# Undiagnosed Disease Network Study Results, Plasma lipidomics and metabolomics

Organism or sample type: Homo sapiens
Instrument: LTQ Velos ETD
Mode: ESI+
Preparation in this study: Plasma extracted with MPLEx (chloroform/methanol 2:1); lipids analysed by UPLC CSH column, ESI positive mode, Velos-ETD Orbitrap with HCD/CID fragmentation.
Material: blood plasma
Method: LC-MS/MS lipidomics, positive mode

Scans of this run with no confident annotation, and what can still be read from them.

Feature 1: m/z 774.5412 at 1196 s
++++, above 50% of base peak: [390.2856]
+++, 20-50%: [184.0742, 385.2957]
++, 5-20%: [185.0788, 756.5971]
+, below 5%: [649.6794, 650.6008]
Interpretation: Ion formula C45H77NO7P+; adduct and structure open. This scan alone may not settle the call.

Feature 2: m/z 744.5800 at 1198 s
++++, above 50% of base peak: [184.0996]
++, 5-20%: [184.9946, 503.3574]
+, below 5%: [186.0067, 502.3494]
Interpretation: Tentative composition C42H81NO7P+. What was isolated is the M+2 isotope of that ion.

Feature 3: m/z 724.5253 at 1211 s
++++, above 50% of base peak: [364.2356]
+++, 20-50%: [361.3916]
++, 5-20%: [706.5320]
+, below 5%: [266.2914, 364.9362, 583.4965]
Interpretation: Tentative composition C41H75NO7P+. Class: Glycerophospholipids. This scan alone may not settle the call. (p = 0.82)

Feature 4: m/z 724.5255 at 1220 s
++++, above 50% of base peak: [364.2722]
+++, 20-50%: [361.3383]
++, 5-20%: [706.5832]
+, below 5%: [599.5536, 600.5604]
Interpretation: Tentative composition C41H75NO7P+. Class: Glycerophospholipids. This scan alone may not settle the call. (p = 0.89)

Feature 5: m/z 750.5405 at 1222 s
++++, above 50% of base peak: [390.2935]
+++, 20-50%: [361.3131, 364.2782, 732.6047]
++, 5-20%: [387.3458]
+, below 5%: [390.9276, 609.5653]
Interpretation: Ion formula C43H77NO7P+; adduct and structure open. This scan alone may not settle the call.

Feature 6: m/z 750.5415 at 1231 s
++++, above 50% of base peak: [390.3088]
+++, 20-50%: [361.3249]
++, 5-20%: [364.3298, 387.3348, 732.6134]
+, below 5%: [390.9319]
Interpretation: Tentative composition C43H77NO7P+. This scan alone may not settle the call. Some main peaks are unassigned, so the spectrum may be mixed.

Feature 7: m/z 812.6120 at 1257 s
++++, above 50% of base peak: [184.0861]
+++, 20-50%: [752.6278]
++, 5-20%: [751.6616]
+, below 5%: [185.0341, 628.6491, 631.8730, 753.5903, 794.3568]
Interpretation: Likely formula C46H86NO8P ([M+H]+, ion C46H87NO8P+). This scan alone may not settle the call. (p = 0.74)

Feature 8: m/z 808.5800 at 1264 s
++++, above 50% of base peak: [146.9817 [C2H5NaO4P+], 625.5158, 749.5088 [C41H75NaO8P+]]
+++, 20-50%: [603.5342 [C39H71O4+], 808.5828 [C44H84NNaO8P+ (precursor)]]
++, 5-20%: [184.0732]
+, below 5%: [465.2373]
Interpretation: Tentative composition C44H84NNaO8P+. (p = 0.64)

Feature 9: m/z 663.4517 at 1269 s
++++, above 50% of base peak: [608.4329 [C39H61O3P+•]]
+++, 20-50%: [607.5313]
++, 5-20%: [551.4129, 552.3715 [C35H53O3P+•]]
Interpretation: Likely Tris(2,4-di-tert-butylphenyl)phosphate, CC(C)(C)c1ccc(OP(=O)(Oc2ccc(C(C)(C)C)cc2C(C)(C)C)Oc2ccc(C(C)(C)C)cc2C(C)(C)C)c(C(C)(C)C)c1 (C42H63O4P, [M+H]+). Class: Organic phosphoric acids and derivatives. This scan alone may not settle the call. (p = 0.77).
Candidates for C42H63O4P [M+H]+, with the chance of each: Tris(2,4-di-tert-butylphenyl)phosphate, CC(C)(C)c1ccc(OP(=O)(Oc2ccc(C(C)(C)C)cc2C(C)(C)C)Oc2ccc(C(C)(C)C)cc2C(C)(C)C)c(C(C)(C)C)c1: 0.77 | something else: 0.23

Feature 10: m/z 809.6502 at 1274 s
++++, above 50% of base peak: [184.0828, 749.6461 [C46H88NO4P+•], 750.6288 [C46H87O5P+•]]
+++, 20-50%: [791.7628]
++, 5-20%: [625.6368 [C43H81N2+], 626.6472]
Interpretation: Tentative composition C47H90N2O6P+. This scan alone may not settle the call. (p = 0.84)

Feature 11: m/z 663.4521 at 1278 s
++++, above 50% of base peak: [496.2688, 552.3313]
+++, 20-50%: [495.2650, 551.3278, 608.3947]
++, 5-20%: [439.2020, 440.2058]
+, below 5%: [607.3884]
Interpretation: Likely Tris(2,4-di-tert-butylphenyl)phosphate, CC(C)(C)c1ccc(OP(=O)(Oc2ccc(C(C)(C)C)cc2C(C)(C)C)Oc2ccc(C(C)(C)C)cc2C(C)(C)C)c(C(C)(C)C)c1 (C42H63O4P, [M+H]+).

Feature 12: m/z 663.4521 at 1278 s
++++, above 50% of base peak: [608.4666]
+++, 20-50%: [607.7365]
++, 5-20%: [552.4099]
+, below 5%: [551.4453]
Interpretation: Ion formula C42H64O4P+; adduct and structure open. This scan alone may not settle the call. Some main peaks are unassigned, so the spectrum may be mixed.

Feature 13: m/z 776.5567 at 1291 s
++++, above 50% of base peak: [392.2933 [C27H38NO+]]
+++, 20-50%: [385.2975 [C25H39NO2+•]]
++, 5-20%: [758.6232]
+, below 5%: [294.3651, 392.9380, 635.5488, 651.6174]
Interpretation: Tentative composition C45H79NO7P+. Class: Glycerophospholipids. (p = 0.81)

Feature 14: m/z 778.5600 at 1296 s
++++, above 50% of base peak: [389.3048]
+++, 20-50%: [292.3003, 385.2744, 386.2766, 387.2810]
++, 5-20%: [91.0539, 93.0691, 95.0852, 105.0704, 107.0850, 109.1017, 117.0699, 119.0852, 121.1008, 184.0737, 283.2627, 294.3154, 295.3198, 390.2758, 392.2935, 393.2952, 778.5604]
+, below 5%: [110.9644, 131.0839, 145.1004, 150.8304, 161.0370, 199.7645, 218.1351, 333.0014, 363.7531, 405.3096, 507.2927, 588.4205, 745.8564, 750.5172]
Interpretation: By mass alone: 121.1008 C9H13+, 119.0852 C9H11+, 117.0699 C9H9+, 107.0850 C8H11+, 95.0852 C7H11+, 93.0691 C7H9+, 91.0539 C7H7+.

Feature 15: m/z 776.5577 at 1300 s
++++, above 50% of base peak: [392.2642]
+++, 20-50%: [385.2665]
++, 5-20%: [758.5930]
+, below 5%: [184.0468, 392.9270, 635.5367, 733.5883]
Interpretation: Tentative composition C45H79NO7P+.

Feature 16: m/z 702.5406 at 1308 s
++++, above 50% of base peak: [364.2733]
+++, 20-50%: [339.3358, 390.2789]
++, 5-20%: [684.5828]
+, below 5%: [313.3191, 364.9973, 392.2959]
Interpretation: Ion formula C39H77NO7P+; adduct and structure open. Class: Glycerophospholipids. This scan alone may not settle the call. (p = 0.94)
